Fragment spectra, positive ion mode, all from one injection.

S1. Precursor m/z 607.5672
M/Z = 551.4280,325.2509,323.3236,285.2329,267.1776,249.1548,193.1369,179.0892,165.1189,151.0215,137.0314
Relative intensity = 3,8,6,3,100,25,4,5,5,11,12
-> Composition C39H75O4+; not identified further. A better scan would help confirm this. Much of the strong signal is not assigned to this ion. tR 25.3 min.

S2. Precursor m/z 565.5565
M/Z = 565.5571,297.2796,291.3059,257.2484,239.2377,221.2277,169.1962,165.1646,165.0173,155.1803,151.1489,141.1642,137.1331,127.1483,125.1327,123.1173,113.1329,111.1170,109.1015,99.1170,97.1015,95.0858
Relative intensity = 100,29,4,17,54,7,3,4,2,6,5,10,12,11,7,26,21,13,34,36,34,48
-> Ion formula probably C37H73O3+. This ion alone may not settle the call. tR 25.3 min.
Peak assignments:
95.0858 C7H11+
97.1015 C7H13+
99.1170 C7H15+
109.1015 C8H13+
111.1170 C8H15+
113.1329 C8H17+
123.1173 C9H15+
125.1327 C9H17+
127.1483 C9H19+
137.1331 C10H17+
141.1642 C10H21+
151.1489 C11H19+
155.1803 C11H23+
165.1646 C12H21+
169.1962 C12H25+
221.2277 C16H29+
239.2377 C16H31O+
257.2484 C16H33O2+
291.3059 C21H39+
297.2796 C19H37O2+
565.5571 precursor

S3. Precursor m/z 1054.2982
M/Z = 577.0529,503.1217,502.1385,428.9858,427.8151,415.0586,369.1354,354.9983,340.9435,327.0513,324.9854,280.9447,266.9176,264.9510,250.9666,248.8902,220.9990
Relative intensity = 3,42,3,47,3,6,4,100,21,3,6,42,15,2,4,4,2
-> Likely siloxane background ion. A better scan would help confirm this. tR 25.5 min.

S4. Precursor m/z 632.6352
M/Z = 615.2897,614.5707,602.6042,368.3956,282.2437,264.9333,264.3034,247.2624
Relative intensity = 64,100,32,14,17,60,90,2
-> Composition C42H82NO2+; not identified further. A better scan would help confirm this. Much of the strong signal is not assigned to this ion. tR 25.5 min.

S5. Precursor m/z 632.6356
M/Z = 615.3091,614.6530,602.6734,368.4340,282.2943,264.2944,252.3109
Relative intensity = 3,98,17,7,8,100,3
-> Composition C42H82NO2+; not identified further. A better scan would help confirm this. Much of the strong signal is not assigned to this ion. tR 25.7 min.

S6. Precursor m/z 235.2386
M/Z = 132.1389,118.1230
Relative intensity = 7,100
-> Ion formula probably C12H31N2O2+. tR 25.7 min.
Peak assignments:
118.1230 C6H16NO+
132.1389 C7H18NO+

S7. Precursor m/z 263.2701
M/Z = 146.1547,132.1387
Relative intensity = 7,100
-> Ion formula probably C14H35N2O2+. A better scan would help confirm this. tR 25.7 min.
Peak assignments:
132.1387 C7H18NO+
146.1547 C8H20NO+

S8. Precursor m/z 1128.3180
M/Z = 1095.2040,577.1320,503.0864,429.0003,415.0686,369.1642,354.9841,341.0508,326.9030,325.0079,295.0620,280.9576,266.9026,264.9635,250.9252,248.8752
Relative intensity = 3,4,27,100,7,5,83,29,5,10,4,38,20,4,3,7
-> Likely siloxane background ion. A better scan would help confirm this. tR 25.8 min.

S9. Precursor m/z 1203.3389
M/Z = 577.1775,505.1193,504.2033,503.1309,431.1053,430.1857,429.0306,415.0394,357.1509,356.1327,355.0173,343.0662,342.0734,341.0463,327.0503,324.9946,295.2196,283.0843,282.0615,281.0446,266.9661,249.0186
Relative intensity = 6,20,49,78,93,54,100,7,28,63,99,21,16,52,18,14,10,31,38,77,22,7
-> Likely siloxane background ion. A better scan would help confirm this. tR 26.0 min.

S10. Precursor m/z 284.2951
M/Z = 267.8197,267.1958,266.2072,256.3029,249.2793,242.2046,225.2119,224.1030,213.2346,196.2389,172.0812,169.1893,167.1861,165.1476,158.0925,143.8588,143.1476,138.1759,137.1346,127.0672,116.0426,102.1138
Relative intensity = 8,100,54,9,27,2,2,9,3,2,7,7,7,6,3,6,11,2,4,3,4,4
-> Ion formula probably C18H38NO+. Much of the strong signal is not assigned to this ion. tR 26.2 min.

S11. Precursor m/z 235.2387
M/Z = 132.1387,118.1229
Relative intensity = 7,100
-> Ion formula probably C12H31N2O2+. tR 26.3 min.
Peak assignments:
118.1229 C6H16NO+
132.1387 C7H18NO+

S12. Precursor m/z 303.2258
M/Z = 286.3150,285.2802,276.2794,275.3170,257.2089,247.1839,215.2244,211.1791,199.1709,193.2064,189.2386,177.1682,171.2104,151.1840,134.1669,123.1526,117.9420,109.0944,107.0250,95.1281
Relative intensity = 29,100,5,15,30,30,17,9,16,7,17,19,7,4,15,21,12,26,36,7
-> Ion formula probably C13H32N2NaO4+. This ion alone may not settle the call. Much of the strong signal is not assigned to this ion. tR 26.4 min.

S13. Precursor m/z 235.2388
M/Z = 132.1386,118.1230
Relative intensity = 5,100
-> Ion formula probably C12H31N2O2+. tR 26.5 min.
Peak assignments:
118.1230 C6H16NO+
132.1386 C7H18NO+

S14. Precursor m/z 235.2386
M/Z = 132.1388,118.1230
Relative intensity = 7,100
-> Ion formula probably C12H31N2O2+. tR 26.7 min.
Peak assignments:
118.1230 C6H16NO+
132.1388 C7H18NO+

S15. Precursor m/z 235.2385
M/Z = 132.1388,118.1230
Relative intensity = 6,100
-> Ion formula probably C12H31N2O2+. tR 26.9 min.
Peak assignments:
118.1230 C6H16NO+
132.1388 C7H18NO+

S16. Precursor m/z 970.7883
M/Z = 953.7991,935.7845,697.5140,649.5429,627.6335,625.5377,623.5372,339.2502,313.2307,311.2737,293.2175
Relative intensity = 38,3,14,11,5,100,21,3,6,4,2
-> Ion formula probably C63H104NO6+. tR 26.9 min.
Peak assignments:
311.2737 C23H35+
625.5377 C45H69O+
649.5429 C40H73O6+

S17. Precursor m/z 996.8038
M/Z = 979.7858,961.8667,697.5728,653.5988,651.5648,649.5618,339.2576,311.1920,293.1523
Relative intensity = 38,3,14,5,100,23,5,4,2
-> Ion formula probably C65H106NO6+. tR 27.0 min.

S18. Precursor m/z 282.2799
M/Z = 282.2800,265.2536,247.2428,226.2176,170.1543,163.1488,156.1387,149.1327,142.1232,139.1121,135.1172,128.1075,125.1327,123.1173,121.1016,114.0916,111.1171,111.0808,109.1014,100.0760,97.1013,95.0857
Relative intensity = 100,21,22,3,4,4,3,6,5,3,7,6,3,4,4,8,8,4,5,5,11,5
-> Tentatively the lipid FA 18:1 amide (C18H35NO, [M+H]+). tR 27.1 min.
Peak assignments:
95.0857 C7H11+
97.1013 C7H13+
100.0760 C5H10NO+
109.1014 C8H13+
111.0808 C7H11O+
111.1171 C8H15+
114.0916 C6H12NO+
121.1016 C9H13+
123.1173 C9H15+
125.1327 C9H17+
128.1075 C7H14NO+
135.1172 C10H15+
139.1121 C9H15O+
142.1232 C8H16NO+
149.1327 C11H17+
156.1387 C9H18NO+
170.1543 C10H20NO+
226.2176 C14H28NO+
247.2428 C18H31+
265.2536 C18H33O+
282.2800 precursor

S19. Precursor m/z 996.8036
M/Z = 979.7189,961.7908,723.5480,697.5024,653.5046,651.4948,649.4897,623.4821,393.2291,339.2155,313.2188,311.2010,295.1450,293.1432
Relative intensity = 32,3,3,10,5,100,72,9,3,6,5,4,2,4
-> Ion formula probably C65H106NO6+. tR 27.1 min.

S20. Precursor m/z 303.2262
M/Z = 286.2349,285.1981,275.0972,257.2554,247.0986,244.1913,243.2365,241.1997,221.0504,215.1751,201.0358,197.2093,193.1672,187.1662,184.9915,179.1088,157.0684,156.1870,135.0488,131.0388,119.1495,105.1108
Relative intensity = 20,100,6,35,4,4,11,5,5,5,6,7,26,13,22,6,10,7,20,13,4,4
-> Ion formula probably C13H32N2NaO4+. This ion alone may not settle the call. Much of the strong signal is not assigned to this ion. tR 27.2 min.

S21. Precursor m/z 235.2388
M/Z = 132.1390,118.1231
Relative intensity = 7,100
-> Ion formula probably C12H31N2O2+. tR 27.2 min.
Peak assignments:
118.1231 C6H16NO+
132.1390 C7H18NO+

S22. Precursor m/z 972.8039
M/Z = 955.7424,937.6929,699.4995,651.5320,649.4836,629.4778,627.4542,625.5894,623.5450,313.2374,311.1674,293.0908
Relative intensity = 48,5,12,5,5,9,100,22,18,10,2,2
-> Ion formula probably C63H106NO6+. tR 27.3 min.

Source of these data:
Species: Homo sapiens
Mass spectrometer: LTQ Orbitrap Velos
Study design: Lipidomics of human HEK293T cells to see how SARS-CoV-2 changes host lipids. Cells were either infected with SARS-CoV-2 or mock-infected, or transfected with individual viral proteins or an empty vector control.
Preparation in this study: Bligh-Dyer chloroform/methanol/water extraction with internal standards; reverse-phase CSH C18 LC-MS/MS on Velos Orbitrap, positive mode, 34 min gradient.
Sample: material: cells; strain: HEK293T-ACE2; treatment: mock infection
Dataset: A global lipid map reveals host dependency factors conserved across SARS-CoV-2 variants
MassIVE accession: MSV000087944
